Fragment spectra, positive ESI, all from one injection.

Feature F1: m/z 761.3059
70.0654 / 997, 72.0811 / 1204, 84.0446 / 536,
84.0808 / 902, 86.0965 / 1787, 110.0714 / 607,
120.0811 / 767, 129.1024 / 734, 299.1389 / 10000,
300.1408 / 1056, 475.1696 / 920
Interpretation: Tentative composition C39H45N4O12+. Confidence 0.62. It comes off at 4.9 min.
Chance of each structure for C39H44N4O12 [M+H]+: Bilirubin glucuronide, C=CC1=C(C)C(=Cc2[nH]c(Cc3[nH]c(C=C4NC(=O)C(C)=C4C=C)c(C)c3CCC(=O)O)c(CCC(=O)OC3OC(C(=O)O)C(O)C(O)C3O)c2C)NC1=O, p=30%; mono(glucosyluronic acid)bilirubin, C=CC1=C(C)C(=Cc2[nH]c(Cc3[nH]c(C=C4NC(=O)C(C)=C4C=C)c(C)c3CCC(=O)OC3OC(C(=O)O)C(O)C(O)C3O)c(CCC(=O)O)c2C)NC1=O, p=15%; other, p=55%
Peak formulas, by exact mass: 70.0654: C4H8N+; 72.0811: C4H10N+; 84.0446: C4H6NO+; 84.0808: C5H10N+; 86.0965: C5H12N+; 110.0714: C5H8N3+; 120.0811: C8H10N+; 129.1024: C6H13N2O+; 299.1389: C17H19N2O3+

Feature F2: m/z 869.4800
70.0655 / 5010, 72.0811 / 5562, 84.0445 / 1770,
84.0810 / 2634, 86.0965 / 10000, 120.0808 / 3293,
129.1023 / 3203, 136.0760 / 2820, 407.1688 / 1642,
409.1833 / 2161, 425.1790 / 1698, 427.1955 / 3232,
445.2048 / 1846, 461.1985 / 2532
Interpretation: Low-mass fragments fit 136.0760 C8H10NO+, 129.1023 C6H13N2O+, 120.0808 C8H10N+, 86.0965 C5H12N+, 84.0810 C5H10N+, 84.0445 C4H6NO+, 72.0811 C4H10N+, 70.0655 C4H8N+. Commonly read as 136.0760 (tyrosine immonium), 120.0808 (phenylalanine immonium), 86.0965 (leucine or isoleucine immonium), though other structures fit. No confident formula. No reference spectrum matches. It comes off at 4.9 min.

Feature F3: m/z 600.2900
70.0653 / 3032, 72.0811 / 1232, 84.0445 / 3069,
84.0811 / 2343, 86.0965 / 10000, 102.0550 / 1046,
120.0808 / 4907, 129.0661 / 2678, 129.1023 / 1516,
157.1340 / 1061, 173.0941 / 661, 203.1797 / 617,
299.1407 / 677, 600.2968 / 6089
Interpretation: Tentative composition C34H39N4O6+. The selected precursor is its M+1 isotope peak. Confidence 0.85. It comes off at 4.9 min.

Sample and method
Organism: Mus musculus
Instrument: Q Exactive
Sample metadata: extract: methanol-water (1:1); method: reverse phase C18, positive ESI, Q Exactive; material: jejunum
Project: ABX 3D Mouse Plates 1-16
MassIVE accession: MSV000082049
